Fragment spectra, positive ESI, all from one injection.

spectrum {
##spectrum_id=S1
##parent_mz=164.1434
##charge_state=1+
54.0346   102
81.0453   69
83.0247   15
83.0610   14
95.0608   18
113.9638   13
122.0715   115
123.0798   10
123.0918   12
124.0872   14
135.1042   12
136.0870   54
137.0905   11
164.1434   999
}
Low-mass fragments fit 54.0346 C3H4N+. Formula: undetermined. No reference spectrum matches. Observed at 587 s.

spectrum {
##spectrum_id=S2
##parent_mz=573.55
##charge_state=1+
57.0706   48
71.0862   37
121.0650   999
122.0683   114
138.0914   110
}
Low-mass fragments fit 138.0914 C8H12NO+, 121.0650 C8H9O+. Formula: undetermined. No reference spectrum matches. Observed at 527 s.

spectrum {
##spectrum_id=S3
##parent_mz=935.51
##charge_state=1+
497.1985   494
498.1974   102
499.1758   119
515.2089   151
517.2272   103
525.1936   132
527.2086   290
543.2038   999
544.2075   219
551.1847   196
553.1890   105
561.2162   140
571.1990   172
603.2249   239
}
Formula: undetermined. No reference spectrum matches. Observed at 532 s.

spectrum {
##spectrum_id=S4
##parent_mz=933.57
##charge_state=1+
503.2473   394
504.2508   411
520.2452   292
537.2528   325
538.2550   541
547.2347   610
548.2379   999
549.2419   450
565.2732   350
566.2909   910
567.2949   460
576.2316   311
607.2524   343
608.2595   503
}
Formula: undetermined. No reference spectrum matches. Observed at 597 s.

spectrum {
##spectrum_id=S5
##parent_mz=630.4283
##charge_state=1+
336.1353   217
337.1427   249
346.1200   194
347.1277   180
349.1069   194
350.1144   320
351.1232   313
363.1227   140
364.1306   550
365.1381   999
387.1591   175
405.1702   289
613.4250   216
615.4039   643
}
Formula: undetermined. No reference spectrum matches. Observed at 543 s.

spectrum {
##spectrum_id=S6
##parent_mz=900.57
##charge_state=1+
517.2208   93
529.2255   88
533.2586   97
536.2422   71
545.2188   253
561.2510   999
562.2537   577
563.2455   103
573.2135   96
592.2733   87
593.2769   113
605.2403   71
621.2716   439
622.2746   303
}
Tentative composition C56H75N4O6+. What was isolated is the M+1 isotope of that ion. (p = 0.69). Observed at 529 s.

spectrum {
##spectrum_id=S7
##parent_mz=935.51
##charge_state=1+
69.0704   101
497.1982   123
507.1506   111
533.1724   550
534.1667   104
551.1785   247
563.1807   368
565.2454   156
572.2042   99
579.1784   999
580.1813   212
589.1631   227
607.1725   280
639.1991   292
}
Low-mass fragments fit 69.0704 C5H9+. Formula: undetermined. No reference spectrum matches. Observed at 610 s.

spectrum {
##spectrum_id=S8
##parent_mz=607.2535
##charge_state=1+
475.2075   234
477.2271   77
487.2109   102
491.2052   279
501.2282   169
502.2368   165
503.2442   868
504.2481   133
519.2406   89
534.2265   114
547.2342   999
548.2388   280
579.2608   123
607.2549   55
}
Formula: undetermined. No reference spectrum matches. Observed at 562 s.

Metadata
Species: Euphorbiaceae
Instrument: Q-Exactive Plus
Preparation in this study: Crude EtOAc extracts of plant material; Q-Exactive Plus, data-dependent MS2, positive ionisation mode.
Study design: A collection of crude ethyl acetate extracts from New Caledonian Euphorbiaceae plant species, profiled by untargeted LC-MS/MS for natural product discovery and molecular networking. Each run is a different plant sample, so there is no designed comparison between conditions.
Sample metadata: extract: ethyl acetate; method: Q-Exactive Plus, ddMS2, positive mode; material: plant crude extract; setting: New Caledonia
Dataset: New Caledonian Euphorbiaceae part1
